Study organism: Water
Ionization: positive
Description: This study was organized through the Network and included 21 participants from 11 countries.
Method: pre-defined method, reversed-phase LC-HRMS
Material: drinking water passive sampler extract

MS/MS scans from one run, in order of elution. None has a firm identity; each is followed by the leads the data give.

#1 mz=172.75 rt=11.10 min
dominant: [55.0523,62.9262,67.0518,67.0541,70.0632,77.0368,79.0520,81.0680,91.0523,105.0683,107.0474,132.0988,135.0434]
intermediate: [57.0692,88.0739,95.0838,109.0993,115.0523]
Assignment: Unknown.

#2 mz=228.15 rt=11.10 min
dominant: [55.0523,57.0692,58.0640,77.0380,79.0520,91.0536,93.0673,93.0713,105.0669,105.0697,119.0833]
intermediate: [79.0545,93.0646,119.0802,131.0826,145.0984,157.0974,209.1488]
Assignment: Fragments with one fitting formula: 105.0697 C8H9+, 79.0545 C6H7+.

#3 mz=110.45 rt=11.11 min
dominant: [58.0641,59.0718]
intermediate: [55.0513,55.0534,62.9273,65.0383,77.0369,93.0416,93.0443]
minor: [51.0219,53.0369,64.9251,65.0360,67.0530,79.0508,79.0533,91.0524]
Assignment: No annotation.

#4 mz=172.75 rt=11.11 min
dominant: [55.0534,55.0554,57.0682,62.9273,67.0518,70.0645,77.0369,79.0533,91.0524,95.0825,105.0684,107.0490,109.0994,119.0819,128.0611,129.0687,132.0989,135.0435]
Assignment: No annotation.

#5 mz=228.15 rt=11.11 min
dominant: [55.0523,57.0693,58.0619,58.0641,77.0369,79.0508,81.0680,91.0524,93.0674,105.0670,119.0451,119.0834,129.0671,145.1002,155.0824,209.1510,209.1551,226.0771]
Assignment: Unassigned.

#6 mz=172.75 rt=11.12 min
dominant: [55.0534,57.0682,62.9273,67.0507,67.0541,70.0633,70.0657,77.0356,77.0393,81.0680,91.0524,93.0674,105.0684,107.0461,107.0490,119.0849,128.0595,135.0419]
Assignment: Not annotated.

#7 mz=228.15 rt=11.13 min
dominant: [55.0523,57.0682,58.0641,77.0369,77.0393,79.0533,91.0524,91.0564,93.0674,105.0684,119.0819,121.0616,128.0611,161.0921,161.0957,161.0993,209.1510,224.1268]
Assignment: No annotation.

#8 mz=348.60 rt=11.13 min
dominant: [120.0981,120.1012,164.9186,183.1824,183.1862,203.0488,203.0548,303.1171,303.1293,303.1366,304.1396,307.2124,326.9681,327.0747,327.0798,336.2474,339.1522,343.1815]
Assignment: Unknown.

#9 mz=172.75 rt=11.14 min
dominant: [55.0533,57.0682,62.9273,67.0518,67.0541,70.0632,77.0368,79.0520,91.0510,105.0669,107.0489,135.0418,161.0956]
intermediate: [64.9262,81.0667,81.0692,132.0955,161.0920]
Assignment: No confident match or formula.

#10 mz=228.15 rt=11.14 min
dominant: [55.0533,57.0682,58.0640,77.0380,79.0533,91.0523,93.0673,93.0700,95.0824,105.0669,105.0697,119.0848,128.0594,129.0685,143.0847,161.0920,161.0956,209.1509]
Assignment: Fragments with one fitting formula: 105.0697 C8H9+, 93.0700 C7H9+.

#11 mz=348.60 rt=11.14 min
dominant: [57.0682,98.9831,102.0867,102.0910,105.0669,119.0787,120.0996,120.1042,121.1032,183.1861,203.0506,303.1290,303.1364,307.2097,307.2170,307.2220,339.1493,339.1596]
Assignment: Fragments with one fitting formula: 102.0910 C5H12NO+.

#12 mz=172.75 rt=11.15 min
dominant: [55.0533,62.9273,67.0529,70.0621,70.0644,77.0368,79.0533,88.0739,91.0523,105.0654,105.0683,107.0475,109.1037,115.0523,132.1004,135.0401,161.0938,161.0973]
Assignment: Unknown.

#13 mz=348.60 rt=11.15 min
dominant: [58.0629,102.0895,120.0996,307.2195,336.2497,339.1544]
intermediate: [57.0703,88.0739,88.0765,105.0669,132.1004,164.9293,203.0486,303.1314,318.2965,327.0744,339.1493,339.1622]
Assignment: Fragments with one fitting formula: 57.0703 C4H9+.

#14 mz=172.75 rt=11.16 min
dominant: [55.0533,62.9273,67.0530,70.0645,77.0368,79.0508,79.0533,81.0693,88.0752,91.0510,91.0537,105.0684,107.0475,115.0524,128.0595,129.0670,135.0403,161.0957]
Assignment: No annotation.

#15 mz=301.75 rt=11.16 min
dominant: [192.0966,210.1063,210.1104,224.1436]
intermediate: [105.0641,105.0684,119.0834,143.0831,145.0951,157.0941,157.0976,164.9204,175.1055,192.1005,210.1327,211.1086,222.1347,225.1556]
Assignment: No confident match or formula.
